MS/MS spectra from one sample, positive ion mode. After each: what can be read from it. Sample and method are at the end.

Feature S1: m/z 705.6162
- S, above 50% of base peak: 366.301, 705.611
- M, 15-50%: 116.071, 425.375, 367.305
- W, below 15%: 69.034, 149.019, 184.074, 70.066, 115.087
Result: Fragments with one fitting formula: 116.071 C5H10NO2+, 115.087 C5H11N2O+, 70.066 C4H8N+, 69.034 C4H5O+. Formula candidates: C43H81N2O5+ (82% of fragment height). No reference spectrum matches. It comes off at 1035 s.

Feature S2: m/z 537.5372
- S, above 50% of base peak: 282.279 [C18H36NO+]
- M, 15-50%: 149.019, 281.296 [C18H37N2+], 299.062
- W, below 15%: 283.283, 299.306 [C18H39N2O+], 167.056, 80.949, 300.063, 91.058
Result: Tentatively N-[2-(hexadecanoylamino)ethyl]hexadecanamide, CCCCCCCCCCCCCCCC(=O)NCCNC(=O)CCCCCCCCCCCCCCC or a related isomer (C34H68N2O2, [M+H]+). Likely class: Fatty Acyls. This scan alone may not settle the call. It comes off at 1043 s.
Ranked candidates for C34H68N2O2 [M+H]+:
- N-[2-(hexadecanoylamino)ethyl]hexadecanamide, CCCCCCCCCCCCCCCC(=O)NCCNC(=O)CCCCCCCCCCCCCCC (65%)
- 2-hexyl-N-[2-(2-hexyldecanoylamino)ethyl]decanamide, CCCCCCCCC(CCCCCC)C(=O)NCCNC(=O)C(CCCCCC)CCCCCCCC (3%)
- none of these (32%)

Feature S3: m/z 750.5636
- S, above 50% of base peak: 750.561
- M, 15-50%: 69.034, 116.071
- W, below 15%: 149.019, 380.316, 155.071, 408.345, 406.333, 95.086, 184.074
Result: Fragments with one fitting formula: 116.071 C5H10NO2+, 95.086 C7H11+, 69.034 C4H5O+. No formula scored well. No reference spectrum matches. It comes off at 1070 s.

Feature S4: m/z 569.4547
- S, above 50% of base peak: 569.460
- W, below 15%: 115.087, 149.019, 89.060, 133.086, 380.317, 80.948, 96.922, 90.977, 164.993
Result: Fragments with one fitting formula: 115.087 C5H11N2O+, 89.060 C4H9O2+. Often a marker: 89.060 (polyethylene glycol unit); isomers are possible. No formula scored well. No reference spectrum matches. It comes off at 1081 s.

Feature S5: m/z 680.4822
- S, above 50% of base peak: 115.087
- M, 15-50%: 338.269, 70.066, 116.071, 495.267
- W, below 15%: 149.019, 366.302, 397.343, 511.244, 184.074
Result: Fragments with one fitting formula: 116.071 C5H10NO2+, 115.087 C5H11N2O+, 70.066 C4H8N+. Often a marker: 70.066 (proline immonium); isomers are possible. No formula scored well. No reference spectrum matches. It comes off at 1083 s.

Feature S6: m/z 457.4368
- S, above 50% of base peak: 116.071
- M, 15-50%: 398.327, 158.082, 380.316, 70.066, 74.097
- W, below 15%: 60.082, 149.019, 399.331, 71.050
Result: Fragments with one fitting formula: 116.071 C5H10NO2+, 74.097 C4H12N+, 71.050 C4H7O+, 70.066 C4H8N+, 60.082 C3H10N+. Often a marker: 70.066 (proline immonium); isomers are possible. No formula scored well. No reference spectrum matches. It comes off at 1090 s.

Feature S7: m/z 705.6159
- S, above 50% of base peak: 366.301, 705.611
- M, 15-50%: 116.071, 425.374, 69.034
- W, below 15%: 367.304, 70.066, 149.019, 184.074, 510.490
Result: Fragments with one fitting formula: 116.071 C5H10NO2+, 70.066 C4H8N+, 69.034 C4H5O+. Formula candidates: C43H81N2O5+ (76% of fragment height). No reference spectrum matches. It comes off at 1093 s.

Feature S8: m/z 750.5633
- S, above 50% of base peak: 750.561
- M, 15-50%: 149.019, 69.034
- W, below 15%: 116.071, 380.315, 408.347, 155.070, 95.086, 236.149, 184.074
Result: Fragments with one fitting formula: 116.071 C5H10NO2+, 95.086 C7H11+, 69.034 C4H5O+. No formula scored well. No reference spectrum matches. It comes off at 1118 s.

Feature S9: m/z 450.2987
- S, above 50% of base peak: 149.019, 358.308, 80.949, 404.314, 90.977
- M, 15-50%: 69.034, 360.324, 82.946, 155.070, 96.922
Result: Fragments with one fitting formula: 69.034 C4H5O+. No formula scored well. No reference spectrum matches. It comes off at 1124 s.

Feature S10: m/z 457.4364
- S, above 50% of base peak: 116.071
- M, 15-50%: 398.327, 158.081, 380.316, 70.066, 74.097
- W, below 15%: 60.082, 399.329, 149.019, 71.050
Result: Fragments with one fitting formula: 116.071 C5H10NO2+, 74.097 C4H12N+, 71.050 C4H7O+, 70.066 C4H8N+, 60.082 C3H10N+. Often a marker: 70.066 (proline immonium); isomers are possible. No formula scored well. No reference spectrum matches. It comes off at 1128 s.

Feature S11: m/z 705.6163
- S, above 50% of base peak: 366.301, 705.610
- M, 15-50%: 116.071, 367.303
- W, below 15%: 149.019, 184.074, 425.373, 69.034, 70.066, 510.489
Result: Fragments with one fitting formula: 116.071 C5H10NO2+, 70.066 C4H8N+, 69.034 C4H5O+. Formula candidates: C43H81N2O5+ (76% of fragment height). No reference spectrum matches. It comes off at 1129 s.

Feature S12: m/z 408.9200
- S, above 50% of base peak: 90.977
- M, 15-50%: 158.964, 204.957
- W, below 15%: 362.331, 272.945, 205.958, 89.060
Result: Reads as inorganic or metal-containing ion. It comes off at 1157 s.

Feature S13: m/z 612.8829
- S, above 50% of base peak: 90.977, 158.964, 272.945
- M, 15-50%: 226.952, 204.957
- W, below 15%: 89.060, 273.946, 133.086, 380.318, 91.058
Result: Reads as inorganic or metal-containing ion. It comes off at 1164 s.

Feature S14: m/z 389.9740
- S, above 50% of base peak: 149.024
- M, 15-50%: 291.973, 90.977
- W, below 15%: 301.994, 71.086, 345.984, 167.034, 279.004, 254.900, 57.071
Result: Fragments with one fitting formula: 71.086 C5H11+, 57.071 C4H9+. No formula scored well. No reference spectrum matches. It comes off at 1167 s.

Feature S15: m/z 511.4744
- S, above 50% of base peak: 71.086 [C5H11+], 85.102 [C6H13+], 129.055 [C6H9O3+], 57.071 [C4H9+], 147.065 [C6H11O4+]
- M, 15-50%: 101.060 [C5H9O2+], 111.045 [C6H7O2+], 90.977
- W, below 15%: 80.949, 99.118 [C7H15+]
Result: Best ion formula, uncertain: C32H63O4+. Likely class: Fatty Acyls. This scan alone may not settle the call. It comes off at 1190 s.

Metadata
Source: Mus musculus
Mass spectrometer: Q Exactive Plus
Sample metadata: strain: Neuro-2a; treatment: imidacloprid; material: cells
Project: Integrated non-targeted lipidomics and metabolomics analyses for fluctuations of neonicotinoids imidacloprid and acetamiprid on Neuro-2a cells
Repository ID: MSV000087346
